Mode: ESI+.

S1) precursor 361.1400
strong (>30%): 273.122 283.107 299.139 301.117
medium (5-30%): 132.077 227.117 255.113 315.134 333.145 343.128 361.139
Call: Likely formula C18H20N2O6 ([M+H]+, ion C18H21N2O6+). Observed at 3.3 min.
Fragment ions: m/z 255.113 C15H15N2O2+ loss of C3H6O4; m/z 273.122 C15H17N2O3+ loss of C3H4O3; m/z 283.107 C16H15N2O3+ loss of C2H6O3; m/z 299.139 C17H19N2O3+ loss of CH2O3; m/z 301.117 C16H17N2O4+ loss of C2H4O2; m/z 315.134 C17H19N2O4+ loss of CH2O2; m/z 333.145 C17H21N2O5+ loss of CO; m/z 343.128 C18H19N2O5+ loss of H2O; m/z 361.139 precursor

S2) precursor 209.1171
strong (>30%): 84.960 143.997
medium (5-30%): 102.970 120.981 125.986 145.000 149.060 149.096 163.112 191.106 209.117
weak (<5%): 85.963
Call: The ion is C12H17O3+. This scan alone may not settle the call. Some main peaks are unassigned, so the spectrum may be mixed. Observed at 3.3 min.

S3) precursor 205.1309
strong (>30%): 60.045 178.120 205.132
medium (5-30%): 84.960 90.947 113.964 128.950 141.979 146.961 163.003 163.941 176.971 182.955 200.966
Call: The ion is C10H18N2NaO+. This scan alone may not settle the call. Observed at 3.3 min.
Fragment ions: m/z 60.045 C2H6NO+ loss of C8H12NNa; m/z 178.120 C9H17NNaO+ loss of HCN; m/z 205.132 precursor

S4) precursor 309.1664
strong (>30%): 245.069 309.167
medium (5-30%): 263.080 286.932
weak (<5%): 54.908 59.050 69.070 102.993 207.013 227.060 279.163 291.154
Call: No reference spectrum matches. No formula scored well. Small ions: 69.070 C5H9+, 59.050 C3H7O+. Observed at 3.2 min.

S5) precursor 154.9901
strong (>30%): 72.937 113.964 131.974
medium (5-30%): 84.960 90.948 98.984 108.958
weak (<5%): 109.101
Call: Likely inorganic or metal-containing ion. Observed at 3.3 min.

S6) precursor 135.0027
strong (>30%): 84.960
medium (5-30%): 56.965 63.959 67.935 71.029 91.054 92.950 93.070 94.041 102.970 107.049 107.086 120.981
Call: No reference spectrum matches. No formula scored well. Observed at 3.3 min.

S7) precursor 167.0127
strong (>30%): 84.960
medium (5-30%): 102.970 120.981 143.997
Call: Likely inorganic or metal-containing ion. Observed at 3.3 min.

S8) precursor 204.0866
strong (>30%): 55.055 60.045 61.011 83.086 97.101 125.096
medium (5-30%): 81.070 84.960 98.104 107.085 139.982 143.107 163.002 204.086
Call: Best ion formula, uncertain: C8H14NO5+. This scan alone may not settle the call. Observed at 3.3 min.
Fragment ions: m/z 55.055 C4H7+ loss of C4H7NO5; m/z 60.045 C2H6NO+ loss of C6H8O4; m/z 81.070 C6H9+ loss of C2H5NO5; m/z 83.086 C6H11+ loss of C2H3NO5; m/z 97.101 C7H13+ loss of CHNO5; m/z 204.086 precursor

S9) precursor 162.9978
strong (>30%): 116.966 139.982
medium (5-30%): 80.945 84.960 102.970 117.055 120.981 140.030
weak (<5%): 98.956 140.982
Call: Likely inorganic or metal-containing ion. This scan alone may not settle the call. Observed at 3.3 min.

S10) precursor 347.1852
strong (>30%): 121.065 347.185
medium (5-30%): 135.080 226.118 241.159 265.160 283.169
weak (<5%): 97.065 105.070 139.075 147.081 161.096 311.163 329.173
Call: Likely formula C20H26O5 ([M+H]+, ion C20H27O5+). Observed at 3.3 min.
Fragment ions: m/z 97.065 C6H9O+; m/z 105.070 C8H9+; m/z 121.065 C8H9O+; m/z 135.080 C9H11O+; m/z 139.075 C8H11O2+; m/z 147.081 C10H11O+; m/z 161.096 C11H13O+ loss of C9H14O4; m/z 241.159 C17H21O+ loss of C3H6O4; m/z 283.169 C19H23O2+ loss of CH2O2 + H2O; m/z 347.185 precursor
Structure candidates for C20H26O5 [M+H]+, most likely first: CC12CCC(=O)C=C1CCC1C2C(=O)CC2(C)C1CCC2(O)C(=O)O, p=42%; CC12CC(C(=O)O)C(=O)C=C1CCC1C2C(=O)CC2(C)C(O)CCC12, p=6%; CC12CCC(=O)C=C1CCC1C2C(O)CC23OC2(C(=O)CO)CCC13, p=4%; none of these, p=48%

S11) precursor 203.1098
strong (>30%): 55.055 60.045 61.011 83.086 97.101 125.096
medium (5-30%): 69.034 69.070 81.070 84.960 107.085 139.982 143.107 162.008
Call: The ion is C10H19O2S+. This scan alone may not settle the call. Observed at 3.3 min.
Fragment ions: m/z 55.055 C4H7+ loss of C6H12O2S; m/z 61.011 C2H5S+ loss of C8H14O2; m/z 69.034 C4H5O+ loss of C6H14OS; m/z 69.070 C5H9+ loss of C5H10O2S; m/z 81.070 C6H9+ loss of C4H10O2S; m/z 83.086 C6H11+ loss of C4H8O2S; m/z 97.101 C7H13+ loss of C3H6O2S; m/z 107.085 C8H11+ loss of C2H8O2S; m/z 125.096 C8H13O+ loss of C2H6OS; m/z 143.107 C8H15O2+ loss of C2H4S

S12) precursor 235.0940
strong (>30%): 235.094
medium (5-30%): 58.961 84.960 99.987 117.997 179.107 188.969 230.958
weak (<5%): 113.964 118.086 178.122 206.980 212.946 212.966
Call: The ion is C11H16NaO4+. This ion alone may not settle the call. Observed at 3.4 min.

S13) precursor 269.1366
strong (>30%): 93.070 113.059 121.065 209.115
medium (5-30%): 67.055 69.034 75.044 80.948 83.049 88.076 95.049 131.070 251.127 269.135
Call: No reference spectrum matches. Tentative formulas, best first: C12H22NaO5+ (score 0.16, explains 88%). Mass differences fit C2H4O2 to 209.115. Small ions: 131.070 C6H11O3+, 121.065 C8H9O+, 113.059 C6H9O2+, 95.049 C6H7O+, 93.070 C7H9+, 88.076 C4H10NO+, 83.049 C5H7O+, 75.044 C3H7O2+, 69.034 C4H5O+, 67.055 C5H7+. Observed at 3.4 min.

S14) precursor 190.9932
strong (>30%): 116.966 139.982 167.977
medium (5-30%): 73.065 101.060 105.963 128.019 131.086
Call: Likely inorganic or metal-containing ion. Observed at 3.4 min.

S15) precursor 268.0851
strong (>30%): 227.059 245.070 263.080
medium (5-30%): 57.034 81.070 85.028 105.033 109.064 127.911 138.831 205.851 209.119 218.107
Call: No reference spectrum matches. No formula scored well. Small ions: 85.028 C4H5O2+, 81.070 C6H9+, 57.034 C3H5O+. Observed at 3.3 min.
